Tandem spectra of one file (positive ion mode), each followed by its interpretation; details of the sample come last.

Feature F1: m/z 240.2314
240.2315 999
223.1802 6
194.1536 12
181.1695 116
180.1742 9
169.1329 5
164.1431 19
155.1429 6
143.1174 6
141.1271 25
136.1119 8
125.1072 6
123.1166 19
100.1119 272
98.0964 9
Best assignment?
Tentative composition C15H30NO+. Estimated probability 0.64. Eluted at 77.1 min.
Peak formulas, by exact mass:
  240.2315 = C15H30NO+ (precursor)
  141.1271 = C9H17O+ loss of C6H13N
  123.1166 = C9H15+
  100.1119 = C6H14N+

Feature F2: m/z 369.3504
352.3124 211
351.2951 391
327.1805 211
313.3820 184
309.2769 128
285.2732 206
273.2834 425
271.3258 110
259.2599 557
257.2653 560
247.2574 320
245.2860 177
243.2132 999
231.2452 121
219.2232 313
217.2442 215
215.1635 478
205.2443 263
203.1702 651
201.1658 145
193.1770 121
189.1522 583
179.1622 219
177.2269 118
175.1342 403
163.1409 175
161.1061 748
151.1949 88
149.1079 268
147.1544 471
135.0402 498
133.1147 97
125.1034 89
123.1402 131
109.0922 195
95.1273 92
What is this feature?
The ion is C27H45+. A better scan would help confirm this. Much of the strong signal is not assigned to this ion. Eluted at 77.2 min.

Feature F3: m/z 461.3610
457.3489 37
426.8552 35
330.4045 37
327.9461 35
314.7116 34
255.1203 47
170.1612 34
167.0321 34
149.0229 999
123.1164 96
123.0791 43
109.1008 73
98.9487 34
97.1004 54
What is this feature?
Tentatively 1-O-decyl 2-O-(9-methyldecyl) benzene-1,2-dicarboxylate, CCCCCCCCCCOC(=O)c1ccccc1C(=O)OCCCCCCCCC(C)C or a related isomer (C29H48O4, [M+H]+). Likely class: Benzene and substituted derivatives. A better scan would help confirm this. Estimated probability 0.51. Eluted at 77.4 min.
Possible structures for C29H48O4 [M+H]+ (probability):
  1-O-decyl 2-O-undecyl benzene-1,2-dicarboxylate, CCCCCCCCCCCOC(=O)c1ccccc1C(=O)OCCCCCCCCCC (22%)
  CCCCCCCCCCCCCCOC(=O)c1ccccc1C(=O)OC(C(C)C)C(C)C (4%)
  2-O-heptan-2-yl 1-O-tetradecyl benzene-1,2-dicarboxylate, CCCCCCCCCCCCCCOC(=O)c1ccccc1C(=O)OC(C)CCCCC (3%)
  1-O-decyl 2-O-(9-methyldecyl) benzene-1,2-dicarboxylate, CCCCCCCCCCOC(=O)c1ccccc1C(=O)OCCCCCCCCC(C)C (3%)
  not listed (68%)
Peak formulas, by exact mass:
  149.0229 = C8H5O3+
  123.1164 = C9H15+
  109.1008 = C8H13+
  97.1004 = C7H13+

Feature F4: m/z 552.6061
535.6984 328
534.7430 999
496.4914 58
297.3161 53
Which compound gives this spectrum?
Tentative composition C37H78NO+. Eluted at 77.6 min.

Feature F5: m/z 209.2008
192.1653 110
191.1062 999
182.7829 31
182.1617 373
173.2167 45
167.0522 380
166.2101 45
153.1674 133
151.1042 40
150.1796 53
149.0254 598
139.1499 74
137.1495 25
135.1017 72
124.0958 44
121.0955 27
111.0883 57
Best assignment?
The ion is C13H25N2+. A better scan would help confirm this. Much of the strong signal is not assigned to this ion. Eluted at 78.0 min.

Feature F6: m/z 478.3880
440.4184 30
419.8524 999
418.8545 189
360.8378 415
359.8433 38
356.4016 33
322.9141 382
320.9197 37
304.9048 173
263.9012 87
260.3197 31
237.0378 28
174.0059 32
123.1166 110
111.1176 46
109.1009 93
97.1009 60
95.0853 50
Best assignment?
Low-mass fragments fit 123.1166 C9H15+, 109.1009 C8H13+, 97.1009 C7H13+, 95.0853 C7H11+. Eluted at 78.0 min.

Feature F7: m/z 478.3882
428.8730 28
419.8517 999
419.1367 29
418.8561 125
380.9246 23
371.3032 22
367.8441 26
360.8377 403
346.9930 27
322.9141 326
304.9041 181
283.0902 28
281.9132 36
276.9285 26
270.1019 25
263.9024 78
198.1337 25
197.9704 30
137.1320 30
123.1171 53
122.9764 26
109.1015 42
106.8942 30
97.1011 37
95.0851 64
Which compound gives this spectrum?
Tentative composition C29H52NO4+. A better scan would help confirm this. Much of the strong signal is not assigned to this ion. Eluted at 79.0 min.

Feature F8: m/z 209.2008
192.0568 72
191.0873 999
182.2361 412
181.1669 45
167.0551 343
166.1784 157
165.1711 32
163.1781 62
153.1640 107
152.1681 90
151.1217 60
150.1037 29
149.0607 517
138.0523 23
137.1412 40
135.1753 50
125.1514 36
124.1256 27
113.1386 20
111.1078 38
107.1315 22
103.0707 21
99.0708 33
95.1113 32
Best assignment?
The ion is C13H25N2+. A better scan would help confirm this. Much of the strong signal is not assigned to this ion. Eluted at 79.1 min.

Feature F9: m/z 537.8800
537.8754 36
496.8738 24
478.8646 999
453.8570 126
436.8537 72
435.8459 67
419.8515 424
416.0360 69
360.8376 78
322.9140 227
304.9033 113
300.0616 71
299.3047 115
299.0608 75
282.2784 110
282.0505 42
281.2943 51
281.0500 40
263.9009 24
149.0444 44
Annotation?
Likely inorganic or metal-containing ion. Estimated probability 0.80. Eluted at 79.3 min.

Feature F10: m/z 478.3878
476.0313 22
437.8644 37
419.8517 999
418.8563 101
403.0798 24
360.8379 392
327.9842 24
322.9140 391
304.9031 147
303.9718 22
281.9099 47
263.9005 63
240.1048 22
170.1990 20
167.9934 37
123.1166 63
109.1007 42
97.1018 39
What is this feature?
Tentative composition C29H52NO4+. A better scan would help confirm this. Much of the strong signal is not assigned to this ion. Eluted at 80.1 min.

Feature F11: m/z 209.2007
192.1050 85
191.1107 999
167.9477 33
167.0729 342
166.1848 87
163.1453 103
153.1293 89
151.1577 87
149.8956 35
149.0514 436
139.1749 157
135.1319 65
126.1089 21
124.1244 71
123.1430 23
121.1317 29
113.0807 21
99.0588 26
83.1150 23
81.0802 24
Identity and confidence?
The ion is C13H25N2+. A better scan would help confirm this. Much of the strong signal is not assigned to this ion. Eluted at 80.2 min.

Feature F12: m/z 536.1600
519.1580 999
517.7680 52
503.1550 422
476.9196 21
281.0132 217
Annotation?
Likely siloxane background ion. A better scan would help confirm this. Estimated probability 0.93. Eluted at 80.2 min.

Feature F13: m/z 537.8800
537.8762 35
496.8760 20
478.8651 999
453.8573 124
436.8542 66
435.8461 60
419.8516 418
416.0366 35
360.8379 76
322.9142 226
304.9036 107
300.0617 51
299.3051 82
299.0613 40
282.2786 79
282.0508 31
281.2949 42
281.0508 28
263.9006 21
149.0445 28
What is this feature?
Likely inorganic or metal-containing ion. Estimated probability 0.80. Eluted at 80.3 min.

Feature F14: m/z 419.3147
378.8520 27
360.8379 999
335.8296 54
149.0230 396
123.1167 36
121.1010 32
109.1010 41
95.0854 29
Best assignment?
C26H43O4+; most likely C26H42O4 as [M+H]+. No structure assigned. Much of the strong signal is not assigned to this ion. Eluted at 80.7 min.

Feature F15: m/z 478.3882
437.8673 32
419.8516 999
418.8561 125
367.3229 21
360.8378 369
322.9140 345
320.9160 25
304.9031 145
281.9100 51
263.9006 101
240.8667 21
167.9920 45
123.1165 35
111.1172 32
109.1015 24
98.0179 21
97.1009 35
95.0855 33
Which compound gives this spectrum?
Tentative composition C29H52NO4+. A better scan would help confirm this. Much of the strong signal is not assigned to this ion. Eluted at 81.2 min.

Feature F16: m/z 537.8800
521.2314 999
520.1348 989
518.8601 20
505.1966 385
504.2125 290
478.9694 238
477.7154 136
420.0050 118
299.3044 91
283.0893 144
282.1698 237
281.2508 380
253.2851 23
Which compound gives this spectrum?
Likely inorganic or metal-containing ion. A better scan would help confirm this. Estimated probability 0.78. Eluted at 81.4 min.

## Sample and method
Species: Homo sapiens
Instrument: LTQ Orbitrap Velos
Time: 48 h
Treatment: icMERS-CoV infection
Material: primary lung fibroblasts
Method: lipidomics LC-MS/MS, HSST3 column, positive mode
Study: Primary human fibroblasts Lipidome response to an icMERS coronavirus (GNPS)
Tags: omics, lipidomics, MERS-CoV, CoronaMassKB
